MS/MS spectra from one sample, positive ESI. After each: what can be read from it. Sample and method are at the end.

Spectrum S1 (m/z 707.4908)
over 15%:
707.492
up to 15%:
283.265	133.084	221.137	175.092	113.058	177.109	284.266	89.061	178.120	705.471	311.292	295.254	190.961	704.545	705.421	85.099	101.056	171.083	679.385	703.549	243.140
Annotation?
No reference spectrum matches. Formula: undetermined. Small ions: 89.061 C4H9O2+. Often a marker: 89.061 (polyethylene glycol unit); isomers are possible. RT 6.8 min.

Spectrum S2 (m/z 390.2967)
over 15%:
390.297 [C24H40NO3+ precursor]	149.022 [C8H5O3+]
up to 15%:
361.220	375.269
Best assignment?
Best ion formula, uncertain: C24H40NO3+. This scan alone may not settle the call. RT 6.4 min.

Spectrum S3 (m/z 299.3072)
over 15%:
268.265 [C17H34NO+ (loss of CH5N)]	299.303 [C18H39N2O+ precursor]	227.053
up to 15%:
283.186	123.079	168.105	276.258	240.234	269.267	281.171	282.280 [C18H36NO+ (loss of NH3)]	259.115	107.929
Best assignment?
Ion C18H39N2O+, likely [M+H]+ of C18H38N2O; structure open. This scan alone may not settle the call. RT 5.3 min.
Candidates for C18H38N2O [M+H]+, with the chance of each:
  0.35 N-[3-(methylamino)propyl]tetradecanamide, CCCCCCCCCCCCCC(=O)NCCCNC
  0.65 none of these

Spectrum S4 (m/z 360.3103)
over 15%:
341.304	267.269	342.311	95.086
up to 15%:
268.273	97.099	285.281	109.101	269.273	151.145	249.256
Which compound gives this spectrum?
Best ion formula, uncertain: C20H42NO4+. Some main peaks are unassigned, so the spectrum may be mixed. RT 7.7 min.

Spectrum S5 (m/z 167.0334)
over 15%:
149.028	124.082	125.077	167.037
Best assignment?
Best ion formula, uncertain: C8H7O4+. RT 8.2 min.

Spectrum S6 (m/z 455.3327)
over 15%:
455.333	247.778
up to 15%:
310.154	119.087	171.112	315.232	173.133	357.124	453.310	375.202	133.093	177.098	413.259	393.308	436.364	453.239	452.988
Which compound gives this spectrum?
Ion formula C24H48NaO6+; adduct and structure open. Another ion of the same compound would help confirm this. RT 7.4 min.

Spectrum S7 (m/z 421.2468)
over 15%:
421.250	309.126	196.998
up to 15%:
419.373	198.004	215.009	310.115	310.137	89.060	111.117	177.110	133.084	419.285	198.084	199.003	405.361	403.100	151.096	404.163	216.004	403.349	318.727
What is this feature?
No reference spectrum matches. Formula: undetermined. Small ions: 111.117 C8H15+, 89.060 C4H9O2+. Often a marker: 89.060 (polyethylene glycol unit); isomers are possible. RT 7.9 min.

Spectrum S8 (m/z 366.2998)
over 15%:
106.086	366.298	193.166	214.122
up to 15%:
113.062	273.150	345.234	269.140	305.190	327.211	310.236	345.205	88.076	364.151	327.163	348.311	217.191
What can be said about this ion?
Tentatively the lipid FA 18:3 amide of diethanolamine (C22H39NO3, [M+H]+). RT 6.0 min.

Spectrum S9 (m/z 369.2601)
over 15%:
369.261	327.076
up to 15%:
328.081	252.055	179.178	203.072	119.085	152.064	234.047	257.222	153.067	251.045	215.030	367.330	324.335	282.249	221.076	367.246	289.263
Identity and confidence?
Best ion formula, uncertain: C19H38NaO5+. Another ion of the same compound would help confirm this. RT 6.5 min.

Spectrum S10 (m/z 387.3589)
over 15%:
268.263 [C17H34NO+]	387.359 [C22H47N2O3+ precursor]	119.048 [C8H7O+]	113.061 [C6H9O2+]	267.123	269.264	249.108
up to 15%:
131.070 [C6H11O3+]	268.124	270.267	88.047	111.043 [C6H7O2+]	91.053	301.095	309.001	111.079	250.114	132.071	298.824	369.337	373.041	288.194
Which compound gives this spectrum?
[M]+ of C22H47N2O3; a weak lead is CCCCCCCCCCCCCC(=O)NCCC[N+](C)(C)CC(O)CO or something close to it. This scan alone may not settle the call. RT 5.1 min.
Candidates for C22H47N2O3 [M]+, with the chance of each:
  0.64 CCCCCCCCCCCCCC(=O)NCCC[N+](C)(C)CC(O)CO
  0.36 none of these

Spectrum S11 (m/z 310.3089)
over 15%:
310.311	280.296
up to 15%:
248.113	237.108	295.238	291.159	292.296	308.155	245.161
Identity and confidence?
Best ion formula, uncertain: C20H40NO+. This scan alone may not settle the call. RT 6.0 min.

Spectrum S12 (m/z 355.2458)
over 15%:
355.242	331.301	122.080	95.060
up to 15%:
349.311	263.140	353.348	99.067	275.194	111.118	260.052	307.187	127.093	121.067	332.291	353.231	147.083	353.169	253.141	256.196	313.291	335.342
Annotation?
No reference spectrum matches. Formula: undetermined. Small ions: 122.080 C4H12NO3+, 111.118 C8H15+, 95.060 C5H7N2+. RT 6.3 min.

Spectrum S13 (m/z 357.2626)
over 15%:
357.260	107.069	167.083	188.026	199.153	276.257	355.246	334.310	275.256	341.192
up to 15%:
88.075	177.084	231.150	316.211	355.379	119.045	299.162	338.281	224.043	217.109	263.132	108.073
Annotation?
Ion formula C18H38NaO5+; adduct and structure open. Another ion of the same compound would help confirm this. RT 5.9 min.

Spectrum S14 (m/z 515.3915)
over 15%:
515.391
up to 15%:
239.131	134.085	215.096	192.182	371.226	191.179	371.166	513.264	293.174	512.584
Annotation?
Best ion formula, uncertain: C27H56NaO7+. Another ion of the same compound would help confirm this. RT 7.5 min.

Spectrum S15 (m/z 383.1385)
over 15%:
327.075 [C18H16O4P+ (loss of C4H8)]	383.138 [C22H24O4P+ precursor]
up to 15%:
101.073	105.068	233.034 [C12H10O3P+]	329.085	381.184	237.112	289.296	321.285	381.354	321.148	194.953	250.099
Identity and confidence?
Ion C22H24O4P+, likely [M+H]+ of C22H23O4P; structure open. This scan alone may not settle the call. RT 6.8 min.
Candidates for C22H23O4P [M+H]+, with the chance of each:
  0.31 (2-tert-butylphenyl) diphenyl phosphate, CC(C)(C)c1ccccc1OP(=O)(Oc1ccccc1)Oc1ccccc1
  0.10 (4-tert-butylphenyl) diphenyl phosphate, CC(C)(C)c1ccc(OP(=O)(Oc2ccccc2)Oc2ccccc2)cc1
  0.06 (2-butan-2-ylphenyl) diphenyl phosphate, CCC(C)c1ccccc1OP(=O)(Oc1ccccc1)Oc1ccccc1
  0.53 none of these

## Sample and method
Mass spectrometer: maXis
Run type: blank
Study: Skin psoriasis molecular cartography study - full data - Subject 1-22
